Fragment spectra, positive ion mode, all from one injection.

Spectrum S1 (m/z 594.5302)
57.0706 / 18.3 [C4H9+]
69.0705 / 9.0 [C5H9+]
74.0970 / 100.0
83.0858 / 10.9 [C6H11+]
89.0602 / 36.5
95.0859 / 4.1 [C7H11+]
97.1015 / 8.0 [C7H13+]
133.0860 / 14.4
303.3414 / 6.2
310.3112 / 5.5 [C20H40NO+]
311.3151 / 5.6
Which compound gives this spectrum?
Best ion formula, uncertain: C33H72NO7+. Estimated probability 0.58. RT = 5.8 min

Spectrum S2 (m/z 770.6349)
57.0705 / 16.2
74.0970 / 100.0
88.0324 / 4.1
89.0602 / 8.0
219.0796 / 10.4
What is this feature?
By mass alone: 89.0602 C4H9O2+, 74.0970 C4H12N+. RT = 5.8 min

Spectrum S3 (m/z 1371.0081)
99.0804 / 6.6 [C6H11O+]
115.0758 / 24.9 [C6H11O2+]
117.0912 / 100.0 [C6H13O2+]
175.1337 / 26.0 [C9H19O3+]
217.1914 / 6.9
217.2169 / 34.3 [C13H29O2+]
303.3419 / 12.4
395.6950 / 5.4
516.3122 / 6.1 [C33H42NO4+]
790.2464 / 5.4
804.6306 / 5.7
Which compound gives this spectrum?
[M+NH4]+ of C69H140O24; best candidate, uncertain: CC(O)COC(C)COC(C)COC(C)COC(C)COC(C)COC(C)COC(C)COC(C)COC(C)COC(C)COC(C)COC(C)COC(C)COC(C)COC(C)COC(C)COC(C)COC(C)COC(C)COC(C)COC(C)COC(C)CO. Estimated probability 0.62. RT = 5.9 min.
Chance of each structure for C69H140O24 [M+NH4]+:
CC(O)COC(C)COC(C)COC(C)COC(C)COC(C)COC(C)COC(C)COC(C)COC(C)COC(C)COC(C)COC(C)COC(C)COC(C)COC(C)COC(C)COC(C)COC(C)COC(C)COC(C)COC(C)COC(C)CO (0.62)
none of these (0.38)

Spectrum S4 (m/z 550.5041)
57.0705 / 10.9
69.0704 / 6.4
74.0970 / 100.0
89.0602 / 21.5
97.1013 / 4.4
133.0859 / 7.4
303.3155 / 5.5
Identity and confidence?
By mass alone: 133.0859 C6H13O3+, 89.0602 C4H9O2+, 74.0970 C4H12N+, 69.0704 C5H9+, 57.0705 C4H9+. RT = 5.9 min

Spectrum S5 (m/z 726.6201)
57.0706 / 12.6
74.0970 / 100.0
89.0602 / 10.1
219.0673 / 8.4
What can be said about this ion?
By mass alone: 89.0602 C4H9O2+, 74.0970 C4H12N+. RT = 5.9 min

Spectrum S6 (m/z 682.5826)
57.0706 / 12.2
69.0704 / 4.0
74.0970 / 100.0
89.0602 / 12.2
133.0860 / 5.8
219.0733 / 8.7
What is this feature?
By mass alone: 133.0860 C6H13O3+, 89.0602 C4H9O2+, 74.0970 C4H12N+. RT = 5.9 min

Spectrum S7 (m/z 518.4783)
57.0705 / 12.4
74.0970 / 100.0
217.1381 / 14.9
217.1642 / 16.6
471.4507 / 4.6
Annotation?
Candidate ion formulas, none certain: C30H64NO5+ (57% of fragment height). By mass alone: 74.0970 C4H12N+, 57.0705 C4H9+. RT = 5.9 min

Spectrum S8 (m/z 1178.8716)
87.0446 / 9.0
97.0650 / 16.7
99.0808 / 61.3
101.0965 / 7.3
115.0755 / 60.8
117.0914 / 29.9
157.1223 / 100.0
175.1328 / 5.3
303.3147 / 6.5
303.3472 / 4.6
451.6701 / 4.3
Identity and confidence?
By mass alone: 157.1223 C9H17O2+, 117.0914 C6H13O2+, 115.0755 C6H11O2+, 101.0965 C6H13O+, 99.0808 C6H11O+, 97.0650 C6H9O+, 87.0446 C4H7O2+. RT = 5.9 min

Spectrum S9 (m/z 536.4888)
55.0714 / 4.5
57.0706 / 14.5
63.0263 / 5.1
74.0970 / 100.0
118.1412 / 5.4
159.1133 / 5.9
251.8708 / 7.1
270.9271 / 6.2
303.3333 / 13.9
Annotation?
By mass alone: 159.1133 C7H15N2O2+, 74.0970 C4H12N+. RT = 5.9 min

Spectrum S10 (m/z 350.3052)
57.0705 / 3.2 [C4H9+]
69.0705 / 11.4 [C5H9+]
107.0860 / 2.8 [C8H11+]
115.0758 / 2.4 [C6H11O2+]
121.1012 / 3.3 [C9H13+]
135.1166 / 2.3 [C10H15+]
138.1277 / 2.7 [C9H16N+]
150.1279 / 2.4 [C10H16N+]
164.1439 / 3.1 [C11H18N+]
178.1587 / 4.8 [C12H20N+]
192.1747 / 6.5 [C13H22N+]
206.1905 / 12.0 [C14H24N+]
219.2107 / 3.0 [C16H27+]
240.1960 / 2.6 [C14H26NO2+]
250.1798 / 6.6
252.1956 / 17.9 [C15H26NO2+]
264.1958 / 10.7 [C16H26NO2+]
278.2115 / 8.4 [C17H28NO2+]
292.2273 / 7.0 [C18H30NO2+]
303.3384 / 3.0
320.2585 / 6.8 [C20H34NO2+]
350.3053 / 100.0 [precursor]
What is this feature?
Likely formula C22H39NO2 ([M+H]+, ion C22H40NO2+). Estimated probability 0.84. RT = 5.9 min

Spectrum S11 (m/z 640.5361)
55.0549 / 7.6 [C4H7+]
57.0706 / 77.9 [C4H9+]
59.0498 / 15.7 [C3H7O+]
69.0704 / 6.8 [C5H9+]
71.0861 / 57.2 [C5H11+]
73.0655 / 16.1 [C4H9O+]
74.0971 / 18.4
83.0858 / 10.3 [C6H11+]
85.1017 / 41.3 [C6H13+]
87.0446 / 5.4 [C4H7O2+]
89.0602 / 100.0
97.1014 / 5.2 [C7H13+]
99.1171 / 7.0 [C7H15+]
101.0965 / 17.7 [C6H13O+]
117.0911 / 12.6 [C6H13O2+]
133.0859 / 18.7
145.1221 / 9.7 [C8H17O2+]
177.1118 / 7.1
303.3250 / 4.5
Identity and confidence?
[M+NH4]+ of C34H70O9; a weak lead is CCCCCCCCCCCCCCCCCCOCCOCCOCCOCCOCCOCCOCCOCCO or something close to it. Class: Organooxygen compounds. Estimated probability 0.60. RT = 6.0 min.
Chance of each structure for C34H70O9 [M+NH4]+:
CCCCCCCCCCCCCCCCCCOCCOCCOCCOCCOCCOCCOCCOCCO (0.60)
none of these (0.40)

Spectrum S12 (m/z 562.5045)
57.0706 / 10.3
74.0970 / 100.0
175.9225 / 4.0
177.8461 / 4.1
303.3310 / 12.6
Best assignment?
Candidate ion formulas, none certain: C32H68NO6+ (48% of fragment height). By mass alone: 74.0970 C4H12N+. RT = 6.0 min

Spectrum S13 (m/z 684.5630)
57.0705 / 29.8 [C4H9+]
69.0705 / 4.1 [C5H9+]
71.0862 / 27.6 [C5H11+]
73.0653 / 8.3 [C4H9O+]
74.0971 / 14.9
83.0860 / 5.4 [C6H11+]
85.1017 / 22.4 [C6H13+]
87.0443 / 6.3 [C4H7O2+]
89.0602 / 100.0
97.1013 / 9.0 [C7H13+]
117.0913 / 6.0 [C6H13O2+]
133.0862 / 38.1
177.1121 / 8.3
303.3405 / 4.4
Best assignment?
[M+NH4]+ of C36H74O10; a weak lead is CCCCCCCCCCCCCCCCCCOCCOCCOCCOCCOCCOCCOCCOCCOCCO or something close to it. Class: Organooxygen compounds. Estimated probability 0.54. RT = 6.1 min.
Chance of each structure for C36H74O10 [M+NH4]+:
CCCCCCCCCCCCCCCCCCOCCOCCOCCOCCOCCOCCOCCOCCOCCO (0.54)
none of these (0.46)

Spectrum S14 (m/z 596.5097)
57.0705 / 28.1 [C4H9+]
71.0862 / 33.9 [C5H11+]
73.0653 / 5.2 [C4H9O+]
74.0970 / 13.9
83.0860 / 5.0 [C6H11+]
85.1017 / 20.2 [C6H13+]
89.0602 / 100.0
97.1014 / 5.0 [C7H13+]
133.0860 / 34.2
177.1126 / 6.9
What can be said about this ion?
Likely formula C32H66O8 ([M+NH4]+, ion C32H70NO8+). Class: Organooxygen compounds. Estimated probability 0.85. RT = 6.1 min.
Chance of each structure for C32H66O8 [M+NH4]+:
CCCCCCCCCCCCCCCCCCOCCOCCOCCOCCOCCOCCOCCO (0.49)
none of these (0.51)

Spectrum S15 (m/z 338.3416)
55.0549 / 31.3 [C4H7+]
57.0705 / 70.8 [C4H9+]
69.0705 / 97.4 [C5H9+]
71.0861 / 54.2 [C5H11+]
81.0704 / 49.5 [C6H9+]
83.0860 / 100.0 [C6H11+]
85.1017 / 27.4 [C6H13+]
95.0859 / 52.1 [C7H11+]
97.0652 / 25.0 [C6H9O+]
97.1016 / 85.9 [C7H13+]
100.0761 / 31.0 [C5H10NO+]
107.0858 / 23.6 [C8H11+]
109.1015 / 34.6 [C8H13+]
111.0807 / 23.7 [C7H11O+]
111.1171 / 38.5 [C8H15+]
114.0915 / 30.7 [C6H12NO+]
121.1014 / 30.2 [C9H13+]
135.1168 / 34.6 [C10H15+]
149.1325 / 27.3 [C11H17+]
303.3044 / 25.0
321.3150 / 22.9
338.3415 / 60.3 [precursor]
Best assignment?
Likely formula C22H43NO ([M+H]+, ion C22H44NO+). Class: Fatty Acyls. Estimated probability 0.94. RT = 6.1 min

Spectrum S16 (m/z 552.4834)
57.0706 / 40.5 [C4H9+]
71.0862 / 35.2 [C5H11+]
73.0654 / 5.5 [C4H9O+]
74.0970 / 18.1
85.1018 / 21.3 [C6H13+]
89.0602 / 100.0
97.1016 / 6.4 [C7H13+]
99.1173 / 4.1 [C7H15+]
133.0860 / 33.8
177.1122 / 7.3
283.1771 / 4.1
Annotation?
[M+NH4]+ of C30H62O7; a weak lead is CCCCCCCCCCCCCCCCCCOCCOCCOCCOCCOCCOCCO or something close to it. Class: Organooxygen compounds. Estimated probability 0.65. RT = 6.1 min.
Chance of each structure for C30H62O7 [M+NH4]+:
CCCCCCCCCCCCCCCCCCOCCOCCOCCOCCOCCOCCO (0.65)
none of these (0.35)

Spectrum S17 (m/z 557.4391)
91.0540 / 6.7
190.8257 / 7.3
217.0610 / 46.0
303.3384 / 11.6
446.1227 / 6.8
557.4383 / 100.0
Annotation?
The ion is C30H62NaO7+. Another ion of the same compound would help confirm this. RT = 6.1 min

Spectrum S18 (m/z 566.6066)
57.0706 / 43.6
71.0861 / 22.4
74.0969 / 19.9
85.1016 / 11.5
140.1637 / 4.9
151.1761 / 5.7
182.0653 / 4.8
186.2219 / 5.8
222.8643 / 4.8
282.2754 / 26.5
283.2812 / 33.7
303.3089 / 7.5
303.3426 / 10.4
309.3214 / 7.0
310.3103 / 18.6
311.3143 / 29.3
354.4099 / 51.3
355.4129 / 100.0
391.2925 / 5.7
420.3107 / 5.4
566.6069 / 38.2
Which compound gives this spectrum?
Best ion formula, uncertain: C37H77N2O+. The selected precursor is its M+1 isotope peak. RT = 6.1 min

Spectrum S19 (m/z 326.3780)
57.0705 / 11.6 [C4H9+]
60.0455 / 1.2
69.0703 / 1.2 [C5H9+]
71.0861 / 6.1 [C5H11+]
85.1017 / 4.8 [C6H13+]
88.0754 / 1.1
102.0917 / 13.5
184.2077 / 1.9
186.2218 / 10.4 [C12H28N+]
253.1088 / 1.2
261.7718 / 1.2
287.0559 / 1.3
303.3243 / 2.4
318.1488 / 1.2
326.3781 / 100.0 [precursor]
What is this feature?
The ion is C22H48N+. Class: Organonitrogen compounds. Estimated probability 0.96. RT = 6.1 min

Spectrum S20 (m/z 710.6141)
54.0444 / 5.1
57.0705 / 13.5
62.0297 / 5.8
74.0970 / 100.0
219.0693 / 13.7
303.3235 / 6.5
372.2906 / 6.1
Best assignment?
By mass alone: 74.0970 C4H12N+, 57.0705 C4H9+. RT = 6.1 min

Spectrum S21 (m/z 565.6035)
57.0706 / 27.0 [C4H9+]
71.0861 / 18.1 [C5H11+]
85.1018 / 7.5 [C6H13+]
186.2211 / 4.1
217.0667 / 8.2
281.2947 / 14.2
282.2791 / 75.9 [C18H36NO+]
299.3057 / 9.5 [C18H39N2O+]
309.3256 / 13.2
310.3103 / 72.6 [C20H40NO+]
327.3352 / 9.6
354.4093 / 100.0 [C24H52N+]
565.6044 / 24.6 [precursor]
Which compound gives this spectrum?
Likely formula C37H76N2O ([M+H]+, ion C37H77N2O+). Estimated probability 0.75. RT = 6.2 min

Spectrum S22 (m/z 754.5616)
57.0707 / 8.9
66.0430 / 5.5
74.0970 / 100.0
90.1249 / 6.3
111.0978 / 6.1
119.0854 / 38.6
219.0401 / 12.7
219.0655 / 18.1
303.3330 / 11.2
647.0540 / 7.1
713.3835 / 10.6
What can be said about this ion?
Candidate ion formulas, none certain: C46H76NO7+ (47% of fragment height). By mass alone: 119.0854 C9H11+, 74.0970 C4H12N+. RT = 6.5 min

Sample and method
Sample origin: Staphylococcus
MS platform: Q Exactive HF
Preparation in this study: Butanol extraction of culture supernatant; LC-MS/MS on Q Exactive HF.
Dataset: Staphylococcus epidermidis antimicrobial peptides and heterologous BGC knockout
Keywords: Antimicrobial Peptides, Non-targeted Metabolomics
